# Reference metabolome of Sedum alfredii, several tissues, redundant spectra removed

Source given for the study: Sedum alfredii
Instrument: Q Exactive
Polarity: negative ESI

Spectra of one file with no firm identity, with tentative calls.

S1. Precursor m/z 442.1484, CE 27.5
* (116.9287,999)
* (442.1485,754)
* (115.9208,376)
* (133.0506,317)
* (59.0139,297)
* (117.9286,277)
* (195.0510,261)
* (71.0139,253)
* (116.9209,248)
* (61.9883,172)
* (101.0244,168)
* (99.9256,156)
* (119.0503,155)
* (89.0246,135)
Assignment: Low-mass fragments fit 101.0244 C4H5O3-, 71.0139 C3H3O2-, 59.0139 C2H3O2-. Formula: undetermined. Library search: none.

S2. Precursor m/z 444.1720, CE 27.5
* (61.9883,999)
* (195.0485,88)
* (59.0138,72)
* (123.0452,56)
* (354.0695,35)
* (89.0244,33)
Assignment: Low-mass fragments fit 123.0452 C7H7O2-, 59.0138 C2H3O2-. Formula: undetermined. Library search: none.

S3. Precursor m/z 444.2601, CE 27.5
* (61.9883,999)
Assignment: Tentative composition C22H38NO8-.

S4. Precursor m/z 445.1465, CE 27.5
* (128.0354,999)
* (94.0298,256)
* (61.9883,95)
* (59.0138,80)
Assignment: Formula candidates: C18H25N2O11- 0.89. The first would be C18H26N2O11 as [M-H]-. Assuming C18H25N2O11-: main product ions: 128.0354 C5H6NO3-, 94.0298 C5H4NO-, 59.0138 C2H3O2-. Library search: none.

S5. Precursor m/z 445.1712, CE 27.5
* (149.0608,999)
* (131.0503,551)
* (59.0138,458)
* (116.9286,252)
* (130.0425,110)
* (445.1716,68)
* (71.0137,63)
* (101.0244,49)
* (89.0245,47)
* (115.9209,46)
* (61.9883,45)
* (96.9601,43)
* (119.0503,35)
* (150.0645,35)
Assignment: Peaks explained: 149.0608 C9H9O2-, 131.0503 C9H7O-, 71.0137 C3H3O2-, 59.0138 C2H3O2-. Ion C20H29O11-, likely [M-H]- of C20H30O11; structure open.

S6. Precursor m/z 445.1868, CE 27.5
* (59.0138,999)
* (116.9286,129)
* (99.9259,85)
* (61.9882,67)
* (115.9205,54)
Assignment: Ion C24H29O8-, likely [M-H]- of C24H30O8; structure open.

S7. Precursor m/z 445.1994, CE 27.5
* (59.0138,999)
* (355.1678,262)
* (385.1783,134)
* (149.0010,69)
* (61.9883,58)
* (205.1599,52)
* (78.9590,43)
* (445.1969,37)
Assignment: Precursor loses C2H4O2 to 385.1783. Low-mass fragments fit 59.0138 C2H3O2-. Formula: undetermined. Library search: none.

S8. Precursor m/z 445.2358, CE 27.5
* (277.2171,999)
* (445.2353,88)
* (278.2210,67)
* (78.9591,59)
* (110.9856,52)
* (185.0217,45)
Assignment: Fragment formulas: 185.0217 C4H10O6P-, 110.9856 CH4O4P-, 78.9591 O3P-. Ion C22H38O7P-, likely [M-H]- of C22H39O7P; structure open.
